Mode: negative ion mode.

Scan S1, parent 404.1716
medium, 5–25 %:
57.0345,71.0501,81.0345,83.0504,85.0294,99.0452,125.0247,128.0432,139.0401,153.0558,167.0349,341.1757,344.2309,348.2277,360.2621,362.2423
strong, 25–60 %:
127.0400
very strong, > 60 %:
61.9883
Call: Best ion formula, uncertain: C21H26NO7-. Collision energy 27.5.
Peak assignments: m/z 167.0349 C8H7O4-; m/z 153.0558 C8H9O3-; m/z 139.0401 C7H7O3-; m/z 127.0400 C6H7O3-; m/z 125.0247 C6H5O3-; m/z 99.0452 C5H7O2-; m/z 85.0294 C4H5O2-; m/z 83.0504 C5H7O-; m/z 81.0345 C5H5O-; m/z 71.0501 C4H7O-; m/z 57.0345 C3H5O-

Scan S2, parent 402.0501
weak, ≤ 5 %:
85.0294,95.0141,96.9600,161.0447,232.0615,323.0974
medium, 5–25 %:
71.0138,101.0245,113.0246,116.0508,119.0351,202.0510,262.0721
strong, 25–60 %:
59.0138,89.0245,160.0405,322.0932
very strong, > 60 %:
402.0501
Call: Losses from the precursor: SO3 to 322.0932. Tentative formulas, best first: C15H16NO10S- (score 0.59, explains 92%). If right, neutral C15H17NO10S, [M-H]-. If C15H16NO10S-: main product ions: 322.0932 C15H16NO7-, 262.0721 C13H12NO5-, 232.0615 C12H10NO4-, 202.0510 C11H8NO3-, 160.0405 C9H6NO2-, 119.0351 C4H7O4-, 116.0508 C8H6N-, 113.0246 C5H5O3-, 101.0245 C4H5O3-, 96.9600 HO4S-, 95.0141 C5H3O2-, 89.0245 C3H5O3-, 85.0294 C4H5O2-, 71.0138 C3H3O2-, 59.0138 C2H3O2-. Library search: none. Collision energy 27.5.

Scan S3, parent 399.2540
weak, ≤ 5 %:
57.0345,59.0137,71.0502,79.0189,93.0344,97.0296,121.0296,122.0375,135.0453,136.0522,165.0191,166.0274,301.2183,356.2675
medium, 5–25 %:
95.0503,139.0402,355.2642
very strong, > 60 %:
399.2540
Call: [M-H]- of C25H36O4; a weak lead is CCC=CCC=CCC=CCCCCCCCC(=O)c1c(O)cc(O)c(C)c1O or something close to it. Class: Organooxygen compounds. Collision energy 27.5.
Candidates for C25H36O4 [M-H]-, with the chance of each: 0.51 CCC=CCC=CCC=CCCCCCCCC(=O)c1c(O)cc(O)c(C)c1O; 0.49 none of these
Peak assignments: m/z 399.2540 precursor; m/z 355.2642 C24H35O2- (loss of CO2); m/z 301.2183 C20H29O2- (loss of C5H6O2); m/z 165.0191 C8H5O4-; m/z 139.0402 C7H7O3-; m/z 135.0453 C8H7O2-; m/z 121.0296 C7H5O2-; m/z 97.0296 C5H5O2-; m/z 95.0503 C6H7O-; m/z 93.0344 C6H5O-; m/z 79.0189 C5H3O-; m/z 71.0502 C4H7O-; m/z 57.0345 C3H5O-

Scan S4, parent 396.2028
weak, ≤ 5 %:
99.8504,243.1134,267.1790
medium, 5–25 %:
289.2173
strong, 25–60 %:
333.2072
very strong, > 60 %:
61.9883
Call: Best ion formula, uncertain: C20H30NO7-. Collision energy 27.5.
Peak assignments: m/z 289.2173 C19H29O2-

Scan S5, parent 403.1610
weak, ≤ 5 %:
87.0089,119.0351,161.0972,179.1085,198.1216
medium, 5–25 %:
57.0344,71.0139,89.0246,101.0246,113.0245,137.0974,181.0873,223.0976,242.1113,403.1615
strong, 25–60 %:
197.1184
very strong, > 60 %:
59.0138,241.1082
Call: [M-H]- of C18H28O10; a weak lead is CC(=CC=CCC(C)C(O)CC(=O)O)C(=O)OC1OC(CO)C(O)C(O)C1O or something close to it. Collision energy 27.5.
Peak assignments: m/z 403.1615 precursor; m/z 241.1082 C12H17O5-; m/z 223.0976 C12H15O4-; m/z 197.1184 C11H17O3-; m/z 181.0873 C10H13O3-; m/z 161.0972 C11H13O-; m/z 137.0974 C9H13O-; m/z 113.0245 C5H5O3-; m/z 101.0246 C4H5O3-; m/z 89.0246 C3H5O3-; m/z 71.0139 C3H3O2-; m/z 59.0138 C2H3O2-; m/z 57.0344 C3H5O-

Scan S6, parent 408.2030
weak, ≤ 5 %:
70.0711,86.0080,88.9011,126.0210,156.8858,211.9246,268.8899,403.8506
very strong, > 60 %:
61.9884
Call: Best ion formula, uncertain: C21H30NO7-. Collision energy 27.5.

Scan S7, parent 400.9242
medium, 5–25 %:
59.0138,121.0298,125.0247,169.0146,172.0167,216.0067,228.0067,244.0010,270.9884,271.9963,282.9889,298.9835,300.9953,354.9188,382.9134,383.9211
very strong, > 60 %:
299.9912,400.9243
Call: Losses from the precursor: H2O to 382.9134. Small ions: 125.0247 C6H5O3-, 59.0138 C2H3O2-. No formula scored well. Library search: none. Collision energy 27.5.

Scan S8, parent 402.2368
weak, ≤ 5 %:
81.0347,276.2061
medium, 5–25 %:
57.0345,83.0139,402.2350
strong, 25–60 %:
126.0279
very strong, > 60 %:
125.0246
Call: Small ions: 125.0246 C6H5O3-, 83.0139 C4H3O2-, 57.0345 C3H5O-. No formula scored well. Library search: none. Collision energy 27.5.

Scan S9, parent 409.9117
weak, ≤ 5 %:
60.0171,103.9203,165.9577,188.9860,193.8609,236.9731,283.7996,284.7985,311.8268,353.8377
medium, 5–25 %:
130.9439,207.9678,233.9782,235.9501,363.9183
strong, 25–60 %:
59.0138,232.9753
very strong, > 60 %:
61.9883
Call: Reads as inorganic or metal-containing ion. Collision energy 27.5.

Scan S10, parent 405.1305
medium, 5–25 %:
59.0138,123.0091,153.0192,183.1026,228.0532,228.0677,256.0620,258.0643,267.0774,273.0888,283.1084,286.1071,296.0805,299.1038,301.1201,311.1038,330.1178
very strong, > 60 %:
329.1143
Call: Losses from the precursor: C5H8O4 to 273.0888. Tentative formulas, best first: C19H21N2O8- (score 0.89, explains 83%). If right, neutral C19H22N2O8, [M-H]-. If C19H21N2O8-: peaks explained: 329.1143 C17H17N2O5-, 311.1038 C17H15N2O4-, 301.1201 C16H17N2O4-, 299.1038 C16H15N2O4-, 283.1084 C16H15N2O3-, 273.0888 C14H13N2O4-, 267.0774 C15H11N2O3-, 256.0620 C14H10NO4-, 228.0677 C13H10NO3-, 183.1026 C10H15O3-, 153.0192 C7H5O4-, 59.0138 C2H3O2-. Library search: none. Collision energy 27.5.

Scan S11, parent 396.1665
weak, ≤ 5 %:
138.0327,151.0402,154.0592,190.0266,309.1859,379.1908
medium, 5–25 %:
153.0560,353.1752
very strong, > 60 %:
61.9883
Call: Best ion formula, uncertain: C19H26NO8-. Collision energy 27.5.
Peak assignments: m/z 153.0560 C8H9O3-

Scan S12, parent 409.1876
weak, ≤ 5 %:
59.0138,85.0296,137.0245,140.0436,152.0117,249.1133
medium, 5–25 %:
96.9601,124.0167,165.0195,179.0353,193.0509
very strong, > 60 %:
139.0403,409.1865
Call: Tentative formulas, best first: C21H29O8- (score 0.56, explains 83%). If right, neutral C21H30O8, [M-H]-. If C21H29O8-: assigned ions: 249.1133 C14H17O4-, 193.0509 C10H9O4-, 179.0353 C9H7O4-, 165.0195 C8H5O4-, 139.0403 C7H7O3-, 137.0245 C7H5O3-, 85.0296 C4H5O2-. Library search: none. Collision energy 27.5.

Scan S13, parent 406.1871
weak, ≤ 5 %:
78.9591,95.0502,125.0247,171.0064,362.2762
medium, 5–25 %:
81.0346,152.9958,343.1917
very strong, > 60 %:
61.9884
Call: Best ion formula, uncertain: C21H28NO7-. Collision energy 27.5.
Peak assignments: m/z 81.0346 C5H5O-

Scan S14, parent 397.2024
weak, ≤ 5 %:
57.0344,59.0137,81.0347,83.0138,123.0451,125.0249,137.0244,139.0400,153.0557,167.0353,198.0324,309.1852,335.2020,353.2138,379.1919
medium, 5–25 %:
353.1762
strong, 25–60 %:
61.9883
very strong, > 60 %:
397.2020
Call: Best ion formula, uncertain: C24H29O5-. Collision energy 27.5.

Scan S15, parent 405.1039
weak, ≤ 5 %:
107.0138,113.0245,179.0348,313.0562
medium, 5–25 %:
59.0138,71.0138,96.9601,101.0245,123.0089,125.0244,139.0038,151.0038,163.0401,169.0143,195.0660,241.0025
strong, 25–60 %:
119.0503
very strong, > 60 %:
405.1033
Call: Ion C16H21O12-, likely [M-H]- of C16H22O12; structure open. Collision energy 27.5.
Peak assignments: m/z 405.1033 precursor; m/z 313.0562 C13H13O9- (loss of C3H8O3); m/z 195.0660 C10H11O4-; m/z 179.0348 C9H7O4-; m/z 169.0143 C7H5O5-; m/z 163.0401 C9H7O3-; m/z 125.0244 C6H5O3-; m/z 119.0503 C8H7O-; m/z 113.0245 C5H5O3-; m/z 101.0245 C4H5O3-; m/z 71.0138 C3H3O2-; m/z 59.0138 C2H3O2-

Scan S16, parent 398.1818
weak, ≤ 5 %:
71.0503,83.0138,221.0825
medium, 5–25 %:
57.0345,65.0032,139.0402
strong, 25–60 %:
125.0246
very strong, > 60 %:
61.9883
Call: Tentative formulas, best first: C19H28NO8- (score 0.90, explains 78%). If C19H28NO8-: assigned ions: 139.0402 C7H7O3-, 125.0246 C6H5O3-, 83.0138 C4H3O2-, 65.0032 C4HO-, 57.0345 C3H5O-. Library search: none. Collision energy 27.5.

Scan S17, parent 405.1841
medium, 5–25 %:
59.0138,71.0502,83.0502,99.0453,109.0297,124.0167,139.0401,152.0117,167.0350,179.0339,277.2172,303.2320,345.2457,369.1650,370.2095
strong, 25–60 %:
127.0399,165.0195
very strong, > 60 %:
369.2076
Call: Ion C23H30ClO4-, likely [M-H]- of C23H31ClO4; structure open. Collision energy 27.5.
Peak assignments: m/z 369.2076 C23H29O4- (loss of HCl); m/z 167.0350 C8H7O4-; m/z 165.0195 C8H5O4-; m/z 152.0117 C7H4O4-•; m/z 139.0401 C7H7O3-; m/z 127.0399 C6H7O3-; m/z 124.0167 C6H4O3-•; m/z 109.0297 C6H5O2-; m/z 99.0453 C5H7O2-; m/z 83.0502 C5H7O-; m/z 71.0502 C4H7O-; m/z 59.0138 C2H3O2-

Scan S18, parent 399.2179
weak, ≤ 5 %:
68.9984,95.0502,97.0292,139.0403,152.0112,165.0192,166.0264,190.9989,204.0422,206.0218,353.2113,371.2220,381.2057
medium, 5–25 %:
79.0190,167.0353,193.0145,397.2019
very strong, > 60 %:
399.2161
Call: Ion formula C24H31O5-; adduct and structure open. Collision energy 27.5.
Peak assignments: m/z 399.2161 precursor; m/z 206.0218 C10H6O5-•; m/z 204.0422 C11H8O4-•; m/z 193.0145 C9H5O5-; m/z 167.0353 C8H7O4-; m/z 165.0192 C8H5O4-; m/z 152.0112 C7H4O4-•; m/z 139.0403 C7H7O3-; m/z 97.0292 C5H5O2-; m/z 95.0502 C6H7O-; m/z 79.0190 C5H3O-; m/z 68.9984 C3HO2-

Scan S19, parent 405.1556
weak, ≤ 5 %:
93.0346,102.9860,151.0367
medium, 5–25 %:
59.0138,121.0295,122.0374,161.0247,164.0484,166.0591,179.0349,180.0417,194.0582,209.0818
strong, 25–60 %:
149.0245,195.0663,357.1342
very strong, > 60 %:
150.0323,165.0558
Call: [M-H]- of C21H26O8; best candidate, uncertain: COc1cc(C(O)C(CO)Oc2c(OC)cc(C=CCO)cc2OC)ccc1O. Collision energy 27.5.
Candidates for C21H26O8 [M-H]-, with the chance of each: 0.64 COc1cc(C(O)C(CO)Oc2c(OC)cc(C=CCO)cc2OC)ccc1O; 0.03 COC(=O)CCc1ccc(OC(CO)C(O)c2ccc(O)c(OC)c2)c(OC)c1; 0.33 none of these
Peak assignments: m/z 357.1342 C20H21O6- (loss of CH4O2); m/z 209.0818 C11H13O4-; m/z 195.0663 C10H11O4-; m/z 194.0582 C10H10O4-•; m/z 179.0349 C9H7O4-; m/z 165.0558 C9H9O3-; m/z 161.0247 C9H5O3-; m/z 150.0323 C8H6O3-•; m/z 149.0245 C8H5O3-; m/z 122.0374 C7H6O2-•; m/z 121.0295 C7H5O2-; m/z 93.0346 C6H5O-; m/z 59.0138 C2H3O2-

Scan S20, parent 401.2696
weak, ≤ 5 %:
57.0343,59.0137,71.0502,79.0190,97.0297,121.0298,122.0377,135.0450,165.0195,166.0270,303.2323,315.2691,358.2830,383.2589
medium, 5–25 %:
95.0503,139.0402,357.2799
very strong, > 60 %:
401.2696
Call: Likely 1-(2,4,6-trihydroxy-3-methylphenyl)octadeca-9,12-dien-1-one, CCCCCC=CCC=CCCCCCCCC(=O)c1c(O)cc(O)c(C)c1O or a close isomer (C25H38O4, [M-H]-). Class: Organooxygen compounds. Collision energy 27.5.
Candidates for C25H38O4 [M-H]-, with the chance of each: 0.75 1-(2,4,6-trihydroxy-3-methylphenyl)octadeca-9,12-dien-1-one, CCCCCC=CCC=CCCCCCCCC(=O)c1c(O)cc(O)c(C)c1O; 0.25 none of these
Peak assignments: m/z 401.2696 precursor; m/z 357.2799 C24H37O2- (loss of CO2); m/z 315.2691 C22H35O- (loss of C3H2O3); m/z 165.0195 C8H5O4-; m/z 139.0402 C7H7O3-; m/z 135.0450 C8H7O2-; m/z 121.0298 C7H5O2-; m/z 97.0297 C5H5O2-; m/z 95.0503 C6H7O-; m/z 79.0190 C5H3O-; m/z 71.0502 C4H7O-

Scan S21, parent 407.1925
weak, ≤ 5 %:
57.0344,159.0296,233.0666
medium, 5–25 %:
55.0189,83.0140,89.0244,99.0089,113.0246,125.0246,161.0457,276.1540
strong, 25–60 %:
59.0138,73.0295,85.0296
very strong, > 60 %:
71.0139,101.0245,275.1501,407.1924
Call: [M-H]- of C18H32O10; a weak lead is OCC1(O)COC(OCC2OC(OCC3CCCCC3)C(O)C(O)C2O)C1O or something close to it. Collision energy 27.5.
Candidates for C18H32O10 [M-H]-, with the chance of each: 0.32 OCC1(O)COC(OCC2OC(OCC3CCCCC3)C(O)C(O)C2O)C1O; 0.68 none of these
Peak assignments: m/z 407.1924 precursor; m/z 275.1501 C13H23O6-; m/z 233.0666 C9H13O7-; m/z 161.0457 C6H9O5-; m/z 159.0296 C6H7O5-; m/z 125.0246 C6H5O3-; m/z 113.0246 C5H5O3-; m/z 101.0245 C4H5O3-; m/z 99.0089 C4H3O3-; m/z 89.0244 C3H5O3-; m/z 85.0296 C4H5O2-; m/z 83.0140 C4H3O2-; m/z 73.0295 C3H5O2-; m/z 71.0139 C3H3O2-; m/z 59.0138 C2H3O2-; m/z 57.0344 C3H5O-; m/z 55.0189 C3H3O-

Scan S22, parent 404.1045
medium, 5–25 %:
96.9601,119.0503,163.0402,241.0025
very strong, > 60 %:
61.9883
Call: Tentative formulas, best first: C13H26NO9S2- (score 0.29, explains 100%). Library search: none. Collision energy 27.5.

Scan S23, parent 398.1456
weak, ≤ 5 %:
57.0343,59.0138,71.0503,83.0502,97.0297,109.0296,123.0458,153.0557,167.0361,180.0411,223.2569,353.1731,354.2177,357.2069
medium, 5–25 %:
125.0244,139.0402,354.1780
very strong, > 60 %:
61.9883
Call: Tentative formulas, best first: C18H24NO9- (score 0.84, explains 65%). If C18H24NO9-: assigned ions: 153.0557 C8H9O3-, 139.0402 C7H7O3-, 125.0244 C6H5O3-, 59.0138 C2H3O2-. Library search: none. Collision energy 27.5.

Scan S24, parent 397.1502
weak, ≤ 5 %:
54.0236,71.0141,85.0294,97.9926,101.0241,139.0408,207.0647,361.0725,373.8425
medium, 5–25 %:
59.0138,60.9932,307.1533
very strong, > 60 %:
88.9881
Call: Best ion formula, uncertain: C19H25O9-. Collision energy 27.5.
Peak assignments: m/z 88.9881 C2HO4-; m/z 60.9932 CHO3-; m/z 59.0138 C2H3O2-

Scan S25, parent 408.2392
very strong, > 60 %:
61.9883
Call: Best ion formula, uncertain: C22H34NO6-. Collision energy 27.5.

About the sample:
Source given for the study: Syzygium hancei
MS platform: Q Exactive
Project: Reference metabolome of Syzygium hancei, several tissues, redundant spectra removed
